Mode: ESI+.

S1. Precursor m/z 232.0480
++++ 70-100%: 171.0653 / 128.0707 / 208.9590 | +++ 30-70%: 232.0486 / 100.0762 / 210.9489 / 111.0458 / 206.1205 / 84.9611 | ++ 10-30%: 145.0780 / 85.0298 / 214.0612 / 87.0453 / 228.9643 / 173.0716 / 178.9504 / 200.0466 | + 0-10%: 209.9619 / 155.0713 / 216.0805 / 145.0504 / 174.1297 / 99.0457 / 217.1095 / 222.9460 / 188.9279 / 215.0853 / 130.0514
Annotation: Best ion formula, uncertain: C9H11KN3O2+. This ion alone may not settle the call. Elutes at 1.0 min.

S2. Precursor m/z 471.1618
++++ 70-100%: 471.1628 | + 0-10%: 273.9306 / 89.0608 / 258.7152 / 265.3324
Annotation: Best ion formula, uncertain: C20H32KO10+. This ion alone may not settle the call. Elutes at 1.3 min.

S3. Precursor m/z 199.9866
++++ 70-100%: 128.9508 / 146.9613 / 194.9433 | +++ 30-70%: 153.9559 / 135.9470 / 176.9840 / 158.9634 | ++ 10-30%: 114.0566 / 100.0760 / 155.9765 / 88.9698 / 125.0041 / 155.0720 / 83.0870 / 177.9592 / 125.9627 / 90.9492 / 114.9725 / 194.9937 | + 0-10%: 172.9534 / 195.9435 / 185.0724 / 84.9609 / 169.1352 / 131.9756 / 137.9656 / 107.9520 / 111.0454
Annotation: Likely inorganic or metal-containing ion. Confidence 0.80. Elutes at 1.1 min.

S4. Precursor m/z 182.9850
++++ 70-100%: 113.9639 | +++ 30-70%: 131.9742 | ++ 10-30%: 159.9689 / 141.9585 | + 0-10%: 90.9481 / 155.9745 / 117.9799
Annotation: Likely inorganic or metal-containing ion. Confidence 0.80. Elutes at 1.3 min.

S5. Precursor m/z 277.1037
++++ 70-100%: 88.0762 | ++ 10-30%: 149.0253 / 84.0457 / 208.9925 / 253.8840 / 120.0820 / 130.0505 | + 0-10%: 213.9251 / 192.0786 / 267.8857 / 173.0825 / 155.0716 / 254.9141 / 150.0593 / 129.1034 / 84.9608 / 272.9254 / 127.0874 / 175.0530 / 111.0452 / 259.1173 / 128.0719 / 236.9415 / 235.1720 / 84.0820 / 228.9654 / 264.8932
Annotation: By mass alone: 130.0505 C5H8NO3+, 129.1034 C6H13N2O+, 127.0874 C6H11N2O+, 111.0452 C6H7O2+, 88.0762 C4H10NO+. Elutes at 1.0 min.

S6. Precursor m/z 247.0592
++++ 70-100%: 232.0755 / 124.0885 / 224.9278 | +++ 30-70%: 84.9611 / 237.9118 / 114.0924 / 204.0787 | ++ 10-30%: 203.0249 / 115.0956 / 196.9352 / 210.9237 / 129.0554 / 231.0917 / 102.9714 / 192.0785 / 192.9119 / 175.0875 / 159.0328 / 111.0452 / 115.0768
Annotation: By mass alone: 129.0554 C6H9O3+, 114.0924 C6H12NO+, 111.0452 C6H7O2+. Elutes at 1.1 min.

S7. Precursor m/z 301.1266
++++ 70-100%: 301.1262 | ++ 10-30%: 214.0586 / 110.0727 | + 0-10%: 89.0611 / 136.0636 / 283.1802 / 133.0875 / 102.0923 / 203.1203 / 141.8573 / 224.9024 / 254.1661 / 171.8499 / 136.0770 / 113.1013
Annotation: Likely formula C13H18N4O3 ([M+Na]+, ion C13H18N4NaO3+). This ion alone may not settle the call. Confidence 0.79. Elutes at 1.2 min.
Assigned peaks: 102.0923 C5H12NO+ | 136.0636 C7H8N2O+• | 136.0770 C8H10NO+ | 214.0586 C9H9N3NaO2+ loss of C4H9NO | 301.1262 precursor

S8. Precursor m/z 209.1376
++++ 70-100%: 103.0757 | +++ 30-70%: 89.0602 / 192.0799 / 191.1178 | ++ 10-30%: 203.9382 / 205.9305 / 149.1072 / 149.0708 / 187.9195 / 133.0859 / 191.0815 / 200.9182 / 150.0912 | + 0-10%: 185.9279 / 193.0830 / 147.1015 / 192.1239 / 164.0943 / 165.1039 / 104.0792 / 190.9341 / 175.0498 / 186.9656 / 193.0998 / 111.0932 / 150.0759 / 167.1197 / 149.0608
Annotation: [M+H]+ of C9H20O5, probably COCCOCCOCCOCCO. Much of the strong signal is not assigned to this ion. Elutes at 1.1 min.

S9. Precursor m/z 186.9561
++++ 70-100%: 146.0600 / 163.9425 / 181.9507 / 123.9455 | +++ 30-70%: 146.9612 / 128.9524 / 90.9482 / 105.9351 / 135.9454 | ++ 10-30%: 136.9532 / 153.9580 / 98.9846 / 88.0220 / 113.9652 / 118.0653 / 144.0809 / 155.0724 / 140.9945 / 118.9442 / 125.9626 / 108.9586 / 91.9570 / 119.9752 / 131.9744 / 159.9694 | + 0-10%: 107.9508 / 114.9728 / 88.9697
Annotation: Likely inorganic or metal-containing ion. Confidence 0.80. Elutes at 1.0 min.

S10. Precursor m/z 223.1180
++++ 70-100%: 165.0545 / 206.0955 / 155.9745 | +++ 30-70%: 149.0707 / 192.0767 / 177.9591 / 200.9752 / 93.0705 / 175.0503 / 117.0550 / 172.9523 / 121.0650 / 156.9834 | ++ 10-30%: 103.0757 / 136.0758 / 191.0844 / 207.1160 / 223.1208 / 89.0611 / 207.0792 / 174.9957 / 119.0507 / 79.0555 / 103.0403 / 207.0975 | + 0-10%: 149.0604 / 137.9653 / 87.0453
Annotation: Ion formula C9H19O6+; adduct and structure open. A better scan would help confirm this. Much of the strong signal is not assigned to this ion. Elutes at 1.2 min.

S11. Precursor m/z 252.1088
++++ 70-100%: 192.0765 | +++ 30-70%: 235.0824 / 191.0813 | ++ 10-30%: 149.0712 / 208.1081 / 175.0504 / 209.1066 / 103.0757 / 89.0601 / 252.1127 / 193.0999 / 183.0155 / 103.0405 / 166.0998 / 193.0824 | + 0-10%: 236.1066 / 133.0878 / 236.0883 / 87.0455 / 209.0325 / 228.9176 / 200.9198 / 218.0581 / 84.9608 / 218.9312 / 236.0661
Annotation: Likely formula C10H13N5O3 ([M+H]+, ion C10H14N5O3+). Confidence 0.86. Elutes at 1.1 min.
Assigned peaks: 89.0601 C4H9O2+ | 103.0757 C5H11O2+ | 149.0712 C8H9N2O+ | 175.0504 C9H7N2O2+ loss of CH7N3O | 192.0765 C9H10N3O2+ loss of CH4N2O | 235.0824 C10H11N4O3+ loss of NH3 | 252.1127 precursor

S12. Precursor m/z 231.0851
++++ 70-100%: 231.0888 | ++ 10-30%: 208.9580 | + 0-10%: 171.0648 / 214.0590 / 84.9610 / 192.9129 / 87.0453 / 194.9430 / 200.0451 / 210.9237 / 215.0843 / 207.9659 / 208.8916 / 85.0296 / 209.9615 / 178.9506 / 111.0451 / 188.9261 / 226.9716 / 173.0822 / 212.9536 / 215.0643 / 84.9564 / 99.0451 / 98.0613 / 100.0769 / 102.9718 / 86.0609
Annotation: Neutral losses: NH3 to 214.0590, C2H4O2 to 171.0648. By mass alone: 86.0609 C4H8NO+. Elutes at 1.0 min.

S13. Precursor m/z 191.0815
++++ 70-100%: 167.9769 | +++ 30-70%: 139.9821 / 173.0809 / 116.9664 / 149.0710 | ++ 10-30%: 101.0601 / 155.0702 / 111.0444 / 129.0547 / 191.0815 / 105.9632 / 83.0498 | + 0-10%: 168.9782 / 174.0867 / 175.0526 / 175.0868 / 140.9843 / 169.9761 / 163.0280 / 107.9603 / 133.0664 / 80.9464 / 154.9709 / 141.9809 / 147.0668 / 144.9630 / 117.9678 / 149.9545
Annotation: Neutral losses: C2H2O to 149.0710. By mass alone: 83.0498 C5H7O+. Elutes at 1.3 min.

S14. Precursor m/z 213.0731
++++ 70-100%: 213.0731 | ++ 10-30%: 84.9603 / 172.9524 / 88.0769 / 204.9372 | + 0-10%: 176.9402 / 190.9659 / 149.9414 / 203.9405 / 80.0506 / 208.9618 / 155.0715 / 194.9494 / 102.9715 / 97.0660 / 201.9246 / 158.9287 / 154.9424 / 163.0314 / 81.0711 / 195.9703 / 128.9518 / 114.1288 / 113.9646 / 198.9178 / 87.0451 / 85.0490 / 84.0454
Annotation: Best ion formula, uncertain: C8H14NaO5+. A better scan would help confirm this. Elutes at 1.1 min.

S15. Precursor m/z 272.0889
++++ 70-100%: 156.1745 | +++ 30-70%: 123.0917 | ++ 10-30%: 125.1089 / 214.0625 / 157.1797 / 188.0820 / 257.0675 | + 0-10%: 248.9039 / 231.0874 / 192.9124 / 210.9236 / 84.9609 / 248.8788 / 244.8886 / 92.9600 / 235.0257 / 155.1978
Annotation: By mass alone: 123.0917 C7H11N2+. Elutes at 1.1 min.

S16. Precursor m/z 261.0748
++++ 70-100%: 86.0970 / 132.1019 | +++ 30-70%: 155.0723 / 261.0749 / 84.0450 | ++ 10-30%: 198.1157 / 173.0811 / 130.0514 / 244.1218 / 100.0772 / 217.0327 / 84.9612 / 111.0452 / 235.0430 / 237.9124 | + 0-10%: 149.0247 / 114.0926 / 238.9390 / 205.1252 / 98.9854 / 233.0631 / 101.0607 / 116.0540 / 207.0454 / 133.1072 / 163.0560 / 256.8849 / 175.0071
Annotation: By mass alone: 111.0452 C6H7O2+, 86.0970 C5H12N+, 84.0450 C4H6NO+. Elutes at 1.2 min.

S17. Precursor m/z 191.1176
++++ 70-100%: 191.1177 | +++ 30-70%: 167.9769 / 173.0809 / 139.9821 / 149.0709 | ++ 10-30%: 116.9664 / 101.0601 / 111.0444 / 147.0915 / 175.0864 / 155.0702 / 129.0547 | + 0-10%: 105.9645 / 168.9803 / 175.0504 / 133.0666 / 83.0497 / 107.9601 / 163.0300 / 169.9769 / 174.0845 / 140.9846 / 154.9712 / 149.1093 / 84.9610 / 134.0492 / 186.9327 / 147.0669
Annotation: Best ion formula, uncertain: C11H15N2O+. A better scan would help confirm this. Much of the strong signal is not assigned to this ion. Elutes at 1.2 min.

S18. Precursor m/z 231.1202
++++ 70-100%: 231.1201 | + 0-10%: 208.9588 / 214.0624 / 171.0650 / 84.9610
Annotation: Best ion formula, uncertain: C9H20NaO5+. A better scan would help confirm this. Elutes at 1.2 min.

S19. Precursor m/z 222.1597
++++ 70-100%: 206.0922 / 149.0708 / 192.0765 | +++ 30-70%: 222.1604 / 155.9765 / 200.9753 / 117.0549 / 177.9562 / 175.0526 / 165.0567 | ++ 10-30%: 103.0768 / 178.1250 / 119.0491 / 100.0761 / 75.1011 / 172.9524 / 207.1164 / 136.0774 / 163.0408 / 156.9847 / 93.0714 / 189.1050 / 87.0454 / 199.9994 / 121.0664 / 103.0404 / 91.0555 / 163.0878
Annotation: Likely formula C12H19N3O ([M+H]+, ion C12H20N3O+). Much of the strong signal is not assigned to this ion. Elutes at 1.3 min.

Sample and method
Source: Homo sapiens
Mass spectrometer: Q Exactive
Study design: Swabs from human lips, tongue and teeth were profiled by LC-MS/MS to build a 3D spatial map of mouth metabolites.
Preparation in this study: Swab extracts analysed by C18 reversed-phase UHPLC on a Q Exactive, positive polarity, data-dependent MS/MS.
Method: C18 RP-UHPLC, Q Exactive, positive mode
Material: mouth swab
Study: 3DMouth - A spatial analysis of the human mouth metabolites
